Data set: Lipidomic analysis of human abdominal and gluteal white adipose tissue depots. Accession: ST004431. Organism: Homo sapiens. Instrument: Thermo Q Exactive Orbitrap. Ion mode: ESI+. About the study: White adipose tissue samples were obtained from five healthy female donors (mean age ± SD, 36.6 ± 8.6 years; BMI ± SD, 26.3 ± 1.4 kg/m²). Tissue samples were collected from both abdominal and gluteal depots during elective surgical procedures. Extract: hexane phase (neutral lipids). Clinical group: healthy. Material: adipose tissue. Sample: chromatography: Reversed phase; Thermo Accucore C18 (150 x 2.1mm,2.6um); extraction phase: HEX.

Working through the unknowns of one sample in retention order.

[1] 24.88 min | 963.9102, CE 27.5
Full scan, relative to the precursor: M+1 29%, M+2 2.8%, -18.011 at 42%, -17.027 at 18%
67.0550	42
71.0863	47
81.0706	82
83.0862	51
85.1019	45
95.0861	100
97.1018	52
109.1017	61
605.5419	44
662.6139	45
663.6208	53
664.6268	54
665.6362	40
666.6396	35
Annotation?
Best ion formula, uncertain: C60H119N2O6+. This ion alone may not settle the call. Confidence 0.61.
Assigned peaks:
  m/z 664.6268 C42H82NO4+
  m/z 662.6139 C42H80NO4+
  m/z 605.5419 C38H71NO4+•
  m/z 109.1017 C8H13+
  m/z 97.1018 C7H13+
  m/z 95.0861 C7H11+
  m/z 85.1019 C6H13+
  m/z 83.0862 C6H11+
  m/z 81.0706 C6H9+
  m/z 71.0863 C5H11+
  m/z 67.0550 C5H7+

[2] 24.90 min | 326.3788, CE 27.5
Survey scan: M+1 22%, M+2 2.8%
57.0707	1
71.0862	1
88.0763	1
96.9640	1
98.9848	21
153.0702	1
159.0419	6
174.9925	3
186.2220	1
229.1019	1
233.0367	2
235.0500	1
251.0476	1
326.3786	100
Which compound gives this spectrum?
Best ion formula, uncertain: C22H48N+.

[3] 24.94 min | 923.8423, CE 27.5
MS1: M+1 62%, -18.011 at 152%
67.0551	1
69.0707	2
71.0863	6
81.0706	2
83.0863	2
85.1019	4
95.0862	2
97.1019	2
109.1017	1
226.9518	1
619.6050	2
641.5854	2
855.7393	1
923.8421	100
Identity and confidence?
Best ion formula, uncertain: C59H112NaO5+. Confidence 0.69.
Assigned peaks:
  m/z 923.8421 precursor
  m/z 641.5854 C41H78NaO3+
  m/z 109.1017 C8H13+
  m/z 97.1019 C7H13+
  m/z 95.0862 C7H11+
  m/z 85.1019 C6H13+
  m/z 83.0863 C6H11+
  m/z 81.0706 C6H9+
  m/z 71.0863 C5H11+
  m/z 69.0707 C5H9+
  m/z 67.0551 C5H7+

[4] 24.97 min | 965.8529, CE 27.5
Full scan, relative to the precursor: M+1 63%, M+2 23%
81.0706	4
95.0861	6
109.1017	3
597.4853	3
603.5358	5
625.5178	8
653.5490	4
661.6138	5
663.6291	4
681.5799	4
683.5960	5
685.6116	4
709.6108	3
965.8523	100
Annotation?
Ion C61H114NaO6+, likely [M+Na]+ of C61H114O6; structure open. Class: Glycerolipids. Confidence 0.89.
Assigned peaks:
  m/z 965.8523 precursor
  m/z 685.6116 C43H82NaO4+
  m/z 683.5960 C43H80NaO4+
  m/z 663.6291 C41H84NaO4+
  m/z 653.5490 C41H74NaO4+
  m/z 625.5178 C39H70NaO4+
  m/z 109.1017 C8H13+
  m/z 95.0861 C7H11+
  m/z 81.0706 C6H9+

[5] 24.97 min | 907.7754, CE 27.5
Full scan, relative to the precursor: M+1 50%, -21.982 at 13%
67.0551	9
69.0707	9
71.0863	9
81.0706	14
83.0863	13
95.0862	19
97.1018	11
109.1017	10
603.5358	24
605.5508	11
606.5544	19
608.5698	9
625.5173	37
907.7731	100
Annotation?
Composition C57H104NaO6+; not identified further. Class: Glycerolipids. Confidence 0.96.
Assigned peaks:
  m/z 907.7731 precursor
  m/z 605.5508 C37H74NaO4+
  m/z 109.1017 C8H13+
  m/z 97.1018 C7H13+
  m/z 95.0862 C7H11+
  m/z 83.0863 C6H11+
  m/z 81.0706 C6H9+
  m/z 71.0863 C5H11+
  m/z 69.0707 C5H9+
  m/z 67.0551 C5H7+

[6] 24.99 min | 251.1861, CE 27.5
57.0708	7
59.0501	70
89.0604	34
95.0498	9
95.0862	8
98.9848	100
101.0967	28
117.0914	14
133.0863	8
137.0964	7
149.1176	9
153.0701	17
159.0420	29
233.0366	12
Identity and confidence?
Ion C12H27O5+, likely [M+H]+ of C12H26O5; structure open. The spectrum may be mixed.

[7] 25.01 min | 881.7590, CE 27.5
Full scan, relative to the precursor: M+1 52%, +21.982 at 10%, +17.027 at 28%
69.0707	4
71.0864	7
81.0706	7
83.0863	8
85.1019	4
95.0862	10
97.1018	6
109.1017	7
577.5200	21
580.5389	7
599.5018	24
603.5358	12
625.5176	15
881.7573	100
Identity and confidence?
Ion C55H102NaO6+, likely [M+Na]+ of C55H102O6; structure open. Class: Glycerolipids. A better scan would help confirm this. Confidence 0.85.
Assigned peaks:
  m/z 881.7573 precursor
  m/z 625.5176 C39H70NaO4+
  m/z 599.5018 C37H68NaO4+
  m/z 109.1017 C8H13+
  m/z 97.1018 C7H13+
  m/z 95.0862 C7H11+
  m/z 85.1019 C6H13+
  m/z 83.0863 C6H11+
  m/z 81.0706 C6H9+
  m/z 71.0864 C5H11+
  m/z 69.0707 C5H9+

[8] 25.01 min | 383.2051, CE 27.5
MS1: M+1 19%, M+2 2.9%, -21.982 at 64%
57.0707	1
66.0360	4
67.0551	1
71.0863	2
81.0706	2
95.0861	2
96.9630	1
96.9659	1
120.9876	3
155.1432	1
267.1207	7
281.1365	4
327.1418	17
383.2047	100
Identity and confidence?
[M+Na]+ of C18H32O7, probably Tributyl citrate, CCCCOC(=O)CC(O)(CC(=O)OCCCC)C(=O)OCCCC. Confidence 0.85.
Assigned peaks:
  m/z 383.2047 precursor
  m/z 327.1418 C14H24NaO7+ (C4H8 lost)
  m/z 281.1365 C13H22NaO5+ (C5H10O2 lost)
  m/z 267.1207 C12H20NaO5+ (C6H12O2 lost)
  m/z 155.1432 C10H19O+
  m/z 95.0861 C7H11+
  m/z 81.0706 C6H9+
  m/z 71.0863 C5H11+
  m/z 67.0551 C5H7+
  m/z 57.0707 C4H9+ (*CCCC)
Possible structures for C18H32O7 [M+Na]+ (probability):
  Tributyl citrate, CCCCOC(=O)CC(O)(CC(=O)OCCCC)C(=O)OCCCC (0.85)
  tris(2-methylpropyl) 2-hydroxypropane-1,2,3-tricarboxylate, CC(C)COC(=O)CC(O)(CC(=O)OCC(C)C)C(=O)OCC(C)C (0.06)
  not listed (0.09)

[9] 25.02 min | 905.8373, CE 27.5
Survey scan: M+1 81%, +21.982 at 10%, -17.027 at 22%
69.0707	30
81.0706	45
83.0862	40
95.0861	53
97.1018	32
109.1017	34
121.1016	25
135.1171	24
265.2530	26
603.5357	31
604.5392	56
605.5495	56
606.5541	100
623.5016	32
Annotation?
Small ions: 109.1017 C8H13+, 97.1018 C7H13+, 95.0861 C7H11+, 83.0862 C6H11+, 81.0706 C6H9+, 69.0707 C5H9+.

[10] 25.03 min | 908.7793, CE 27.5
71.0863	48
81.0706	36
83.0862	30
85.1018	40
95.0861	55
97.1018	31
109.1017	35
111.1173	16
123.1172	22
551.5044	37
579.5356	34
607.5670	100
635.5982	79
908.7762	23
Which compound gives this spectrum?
Best ion formula, uncertain: C57H104NaO6+. The spectrum may be mixed.

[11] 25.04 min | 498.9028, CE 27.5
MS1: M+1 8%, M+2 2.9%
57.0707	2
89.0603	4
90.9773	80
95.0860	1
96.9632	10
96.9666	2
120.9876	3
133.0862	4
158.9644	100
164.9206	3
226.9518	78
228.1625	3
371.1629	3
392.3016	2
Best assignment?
Likely inorganic or metal-containing ion. Confidence 0.80.

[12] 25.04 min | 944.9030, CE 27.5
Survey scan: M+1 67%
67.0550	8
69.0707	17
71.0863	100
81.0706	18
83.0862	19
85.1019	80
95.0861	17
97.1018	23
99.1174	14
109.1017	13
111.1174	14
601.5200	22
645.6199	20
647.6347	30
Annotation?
Best ion formula, uncertain: C61H118NO5+.
Assigned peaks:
  m/z 647.6347 C43H83O3+
  m/z 645.6199 C43H81O3+
  m/z 111.1174 C8H15+
  m/z 109.1017 C8H13+
  m/z 99.1174 C7H15+
  m/z 97.1018 C7H13+
  m/z 95.0861 C7H11+
  m/z 85.1019 C6H13+
  m/z 83.0862 C6H11+
  m/z 81.0706 C6H9+
  m/z 71.0863 C5H11+
  m/z 69.0707 C5H9+
  m/z 67.0550 C5H7+

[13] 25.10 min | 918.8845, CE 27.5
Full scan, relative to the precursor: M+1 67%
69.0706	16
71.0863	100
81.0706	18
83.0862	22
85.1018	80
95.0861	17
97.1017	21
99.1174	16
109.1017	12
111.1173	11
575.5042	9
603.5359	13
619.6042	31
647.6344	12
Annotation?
Best ion formula, uncertain: C59H116NO5+.
Assigned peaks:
  m/z 647.6344 C43H83O3+
  m/z 619.6042 C41H79O3+
  m/z 111.1173 C8H15+
  m/z 109.1017 C8H13+
  m/z 99.1174 C7H15+
  m/z 97.1017 C7H13+
  m/z 95.0861 C7H11+
  m/z 85.1018 C6H13+
  m/z 83.0862 C6H11+
  m/z 81.0706 C6H9+
  m/z 71.0863 C5H11+
  m/z 69.0706 C5H9+

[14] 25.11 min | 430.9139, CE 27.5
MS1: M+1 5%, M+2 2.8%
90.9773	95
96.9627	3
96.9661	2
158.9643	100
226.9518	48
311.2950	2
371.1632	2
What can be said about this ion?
Reads as salt cluster ion (C6H6O12Na7+). Confidence 0.84.

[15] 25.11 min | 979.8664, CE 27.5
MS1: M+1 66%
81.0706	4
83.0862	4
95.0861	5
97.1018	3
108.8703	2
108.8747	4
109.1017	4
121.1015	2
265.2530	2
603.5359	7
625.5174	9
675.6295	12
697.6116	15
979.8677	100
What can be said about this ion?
Best ion formula, uncertain: C62H116NaO6+.
Assigned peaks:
  m/z 979.8677 precursor
  m/z 697.6116 C44H82NaO4+
  m/z 625.5174 C39H70NaO4+
  m/z 265.2530 C18H33O+
  m/z 109.1017 C8H13+
  m/z 97.1018 C7H13+
  m/z 95.0861 C7H11+
  m/z 83.0862 C6H11+
  m/z 81.0706 C6H9+

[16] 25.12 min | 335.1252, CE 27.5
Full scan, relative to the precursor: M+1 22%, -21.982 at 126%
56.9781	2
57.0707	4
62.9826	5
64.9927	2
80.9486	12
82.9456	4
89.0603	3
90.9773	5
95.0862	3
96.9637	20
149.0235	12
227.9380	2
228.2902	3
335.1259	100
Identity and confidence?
Composition C19H20NaO4+; not identified further. This ion alone may not settle the call.

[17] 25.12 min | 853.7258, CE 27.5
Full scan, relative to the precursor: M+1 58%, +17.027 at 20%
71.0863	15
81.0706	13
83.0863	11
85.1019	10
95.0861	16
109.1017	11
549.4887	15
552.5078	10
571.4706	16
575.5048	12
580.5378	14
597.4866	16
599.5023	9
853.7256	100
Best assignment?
Ion C53H98NaO6+, likely [M+Na]+ of C53H98O6; structure open. Class: Glycerolipids. Confidence 0.72.
Assigned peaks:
  m/z 853.7256 precursor
  m/z 599.5023 C37H68NaO4+
  m/z 597.4866 C37H66NaO4+
  m/z 571.4706 C35H64NaO4+
  m/z 109.1017 C8H13+
  m/z 95.0861 C7H11+
  m/z 85.1019 C6H13+
  m/z 83.0863 C6H11+
  m/z 81.0706 C6H9+
  m/z 71.0863 C5H11+

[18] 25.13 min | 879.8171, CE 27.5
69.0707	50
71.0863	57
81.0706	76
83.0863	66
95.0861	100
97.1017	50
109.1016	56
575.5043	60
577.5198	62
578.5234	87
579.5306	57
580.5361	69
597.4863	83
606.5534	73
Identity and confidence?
Small ions: 109.1016 C8H13+, 97.1017 C7H13+, 95.0861 C7H11+, 83.0863 C6H11+, 81.0706 C6H9+, 71.0863 C5H11+, 69.0707 C5H9+. The spectrum may be mixed.

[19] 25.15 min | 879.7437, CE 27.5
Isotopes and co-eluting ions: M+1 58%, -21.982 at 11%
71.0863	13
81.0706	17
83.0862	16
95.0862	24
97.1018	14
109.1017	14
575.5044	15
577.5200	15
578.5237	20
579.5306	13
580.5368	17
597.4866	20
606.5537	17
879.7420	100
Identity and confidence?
Ion C55H100NaO6+, likely [M+Na]+ of C55H100O6; structure open. Class: Glycerolipids. A better scan would help confirm this. Confidence 0.88.
Assigned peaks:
  m/z 879.7420 precursor
  m/z 597.4866 C37H66NaO4+
  m/z 109.1017 C8H13+
  m/z 97.1018 C7H13+
  m/z 95.0862 C7H11+
  m/z 83.0862 C6H11+
  m/z 81.0706 C6H9+
  m/z 71.0863 C5H11+

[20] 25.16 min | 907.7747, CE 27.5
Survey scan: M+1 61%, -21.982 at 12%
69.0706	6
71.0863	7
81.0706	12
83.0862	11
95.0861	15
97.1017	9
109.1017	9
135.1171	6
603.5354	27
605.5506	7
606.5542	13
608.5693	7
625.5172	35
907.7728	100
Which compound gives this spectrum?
Composition C57H104NaO6+; not identified further. Class: Glycerolipids. Confidence 0.96.
Assigned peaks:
  m/z 907.7728 precursor
  m/z 605.5506 C37H74NaO4+
  m/z 109.1017 C8H13+
  m/z 97.1017 C7H13+
  m/z 95.0861 C7H11+
  m/z 83.0862 C6H11+
  m/z 81.0706 C6H9+
  m/z 71.0863 C5H11+
  m/z 69.0706 C5H9+

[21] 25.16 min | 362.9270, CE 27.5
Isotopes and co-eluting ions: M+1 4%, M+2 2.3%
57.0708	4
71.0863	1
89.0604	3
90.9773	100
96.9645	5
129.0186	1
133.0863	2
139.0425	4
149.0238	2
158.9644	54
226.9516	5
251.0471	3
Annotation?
Reads as salt cluster ion (C5H5O10Na6+). Confidence 0.94.

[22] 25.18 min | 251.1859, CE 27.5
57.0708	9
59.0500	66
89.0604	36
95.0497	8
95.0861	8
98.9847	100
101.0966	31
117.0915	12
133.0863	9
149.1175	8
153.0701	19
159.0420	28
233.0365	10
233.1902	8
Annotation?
Ion C12H27O5+, likely [M+H]+ of C12H26O5; structure open. The spectrum may be mixed.

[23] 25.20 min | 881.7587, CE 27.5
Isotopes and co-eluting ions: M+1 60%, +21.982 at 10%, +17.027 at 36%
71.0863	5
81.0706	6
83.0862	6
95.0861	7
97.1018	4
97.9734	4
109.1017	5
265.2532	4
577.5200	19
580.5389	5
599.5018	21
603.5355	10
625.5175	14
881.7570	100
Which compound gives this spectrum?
Ion C55H102NaO6+, likely [M+Na]+ of C55H102O6; structure open. Class: Glycerolipids. Confidence 0.89.
Assigned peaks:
  m/z 881.7570 precursor
  m/z 625.5175 C39H70NaO4+
  m/z 599.5018 C37H68NaO4+
  m/z 265.2532 C18H33O+
  m/z 109.1017 C8H13+
  m/z 97.1018 C7H13+
  m/z 95.0861 C7H11+
  m/z 83.0862 C6H11+
  m/z 81.0706 C6H9+
  m/z 71.0863 C5H11+

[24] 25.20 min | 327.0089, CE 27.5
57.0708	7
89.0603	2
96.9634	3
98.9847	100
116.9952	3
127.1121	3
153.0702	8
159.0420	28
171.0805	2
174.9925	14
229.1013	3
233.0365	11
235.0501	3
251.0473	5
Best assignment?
Best ion formula, uncertain: C9H19Cl3O4P+. Class: Organic phosphoric acids and derivatives. Confidence 0.88. The spectrum may be mixed.
Assigned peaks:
  m/z 57.0708 C4H9+
Possible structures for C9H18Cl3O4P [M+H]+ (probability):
  Tris(1-chloro-2-propyl)phosphate, CC(CCl)OP(=O)(OC(C)CCl)OC(C)CCl (0.30)
  Tris(2-chloropropyl) phosphate, CC(Cl)COP(=O)(OCC(C)Cl)OCC(C)Cl (0.04)
  not listed (0.66)

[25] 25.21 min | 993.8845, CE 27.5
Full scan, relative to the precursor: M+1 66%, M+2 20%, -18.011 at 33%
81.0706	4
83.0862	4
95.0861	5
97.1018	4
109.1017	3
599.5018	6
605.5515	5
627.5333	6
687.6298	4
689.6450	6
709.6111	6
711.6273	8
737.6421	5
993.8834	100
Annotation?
Best ion formula, uncertain: C63H118NaO6+.
Assigned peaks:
  m/z 993.8834 precursor
  m/z 711.6273 C45H84NaO4+
  m/z 689.6450 C43H86NaO4+
  m/z 627.5333 C39H72NaO4+
  m/z 599.5018 C37H68NaO4+
  m/z 109.1017 C8H13+
  m/z 97.1018 C7H13+
  m/z 95.0861 C7H11+
  m/z 83.0862 C6H11+
  m/z 81.0706 C6H9+

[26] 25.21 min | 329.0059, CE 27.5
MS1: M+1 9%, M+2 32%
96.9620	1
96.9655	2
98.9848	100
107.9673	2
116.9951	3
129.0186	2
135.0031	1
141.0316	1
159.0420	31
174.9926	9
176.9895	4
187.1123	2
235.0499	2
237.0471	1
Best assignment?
Best ion formula, uncertain: C9H19Cl3O4P+. What was isolated is the M+2 isotope of that ion.

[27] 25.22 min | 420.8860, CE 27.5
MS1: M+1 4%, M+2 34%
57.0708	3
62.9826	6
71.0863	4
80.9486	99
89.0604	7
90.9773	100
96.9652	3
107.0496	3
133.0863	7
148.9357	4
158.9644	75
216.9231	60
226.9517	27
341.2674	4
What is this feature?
Likely inorganic or metal-containing ion. Confidence 0.80.

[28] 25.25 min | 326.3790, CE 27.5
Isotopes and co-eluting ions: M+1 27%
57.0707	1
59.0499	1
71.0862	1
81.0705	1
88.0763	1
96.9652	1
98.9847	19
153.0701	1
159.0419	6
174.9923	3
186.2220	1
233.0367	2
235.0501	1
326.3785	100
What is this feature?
Best ion formula, uncertain: C22H48N+.

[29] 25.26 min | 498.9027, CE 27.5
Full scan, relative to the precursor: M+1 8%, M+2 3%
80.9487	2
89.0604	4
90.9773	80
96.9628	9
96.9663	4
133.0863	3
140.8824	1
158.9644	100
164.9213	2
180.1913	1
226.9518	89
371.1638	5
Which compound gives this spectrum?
Reads as salt cluster ion (C7H3O10F6Na6+). Confidence 0.96.
